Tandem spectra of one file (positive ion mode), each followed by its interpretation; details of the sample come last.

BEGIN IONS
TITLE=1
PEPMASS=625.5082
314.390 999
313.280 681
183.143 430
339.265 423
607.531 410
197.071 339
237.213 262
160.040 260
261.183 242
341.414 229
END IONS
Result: Tentative composition C41H67O4+. The selected precursor is its M+2 isotope peak. tR 2509 s.

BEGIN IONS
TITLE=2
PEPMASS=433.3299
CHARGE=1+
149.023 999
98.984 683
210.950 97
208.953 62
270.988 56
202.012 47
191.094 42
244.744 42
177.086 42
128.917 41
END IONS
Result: Tentative composition C27H45O4+. Estimated probability 0.58. tR 2411 s.
Structure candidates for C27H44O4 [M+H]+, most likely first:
  2-O-decyl 1-O-nonyl benzene-1,2-dicarboxylate, CCCCCCCCCCOC(=O)c1ccccc1C(=O)OCCCCCCCCC, p=0.16
  something else, p=0.84
Assigned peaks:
  149.023 C8H5O3+

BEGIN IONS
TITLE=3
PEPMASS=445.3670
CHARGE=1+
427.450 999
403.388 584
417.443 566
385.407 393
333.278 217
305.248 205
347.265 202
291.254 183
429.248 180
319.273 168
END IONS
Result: The ion is C29H49O3+. A better scan would help confirm this. Some main peaks are unassigned, so the spectrum may be mixed. tR 2385 s.

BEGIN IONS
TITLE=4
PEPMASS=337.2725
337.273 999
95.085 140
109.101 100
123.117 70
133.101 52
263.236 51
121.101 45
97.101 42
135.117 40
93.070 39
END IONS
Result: Probably MG 18:2, C21H38O4, as [M+H-H2O]+. Estimated probability 0.72. tR 2392 s.
Assigned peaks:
  337.273 C21H37O3+ (precursor)
  263.236 C18H31O+ loss of C3H6O2
  135.117 C10H15+
  133.101 C10H13+
  123.117 C9H15+
  121.101 C9H13+
  109.101 C8H13+
  97.101 C7H13+
  95.085 C7H11+
  93.070 C7H9+

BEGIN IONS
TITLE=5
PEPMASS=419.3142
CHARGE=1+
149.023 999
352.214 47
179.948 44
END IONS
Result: Ion C26H43O4+, likely [M+H]+ of C26H42O4; structure open. Estimated probability 0.70. tR 2366 s.
Structure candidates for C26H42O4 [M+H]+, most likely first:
  Diisononyl phthalate, CC(C)CCCCCCOC(=O)c1ccccc1C(=O)OCCCCCCC(C)C, p=0.18
  Octyl decyl phthalate, CCCCCCCCCCOC(=O)c1ccccc1C(=O)OCCCCCCCC, p=0.06
  1-O-dodecyl 2-O-(4-methylpentyl) benzene-1,2-dicarboxylate, CCCCCCCCCCCCOC(=O)c1ccccc1C(=O)OCCCC(C)C, p=0.05
  Dinonyl phthalate, CCCCCCCCCOC(=O)c1ccccc1C(=O)OCCCCCCCCC, p=0.04
  Di(2-nonyl) phthalate, CCCCCCCC(C)OC(=O)c1ccccc1C(=O)OC(C)CCCCCCC, p=0.03
  something else, p=0.64
Assigned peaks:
  149.023 C8H5O3+

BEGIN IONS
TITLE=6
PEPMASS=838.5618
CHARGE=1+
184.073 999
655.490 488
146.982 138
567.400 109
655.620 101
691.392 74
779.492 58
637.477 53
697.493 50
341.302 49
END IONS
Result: [M+H]+ of C46H80NO10P; a weak lead is CCCCCCCCC=CCC=CC=CC(O)CCCC(=O)OCC(COP(=O)([O-])OCC[N+](C)(C)C)OC(=O)CCCCCCCCc1oc(CCC)c(C)c1C or something close to it. Estimated probability 0.50. tR 2319 s.
Assigned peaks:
  697.493 C43H70O5P+
  637.477 C34H70O8P+
  567.400 C29H60O8P+
  184.073 C5H15NO4P+

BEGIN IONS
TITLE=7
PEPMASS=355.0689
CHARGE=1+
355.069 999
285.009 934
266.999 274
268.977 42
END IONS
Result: Reads as siloxane background ion. Estimated probability 0.95. tR 2419 s.

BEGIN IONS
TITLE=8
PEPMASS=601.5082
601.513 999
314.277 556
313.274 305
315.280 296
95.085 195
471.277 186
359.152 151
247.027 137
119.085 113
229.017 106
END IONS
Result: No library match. Formula: undetermined. Small ions: 119.085 C9H11+, 95.085 C7H11+. tR 2490 s.

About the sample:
Sample origin: Papio anubis
Mass spectrometer: LTQ Orbitrap Velos (Thermo Scientific)
Material: fetal cardiac tissue
Title: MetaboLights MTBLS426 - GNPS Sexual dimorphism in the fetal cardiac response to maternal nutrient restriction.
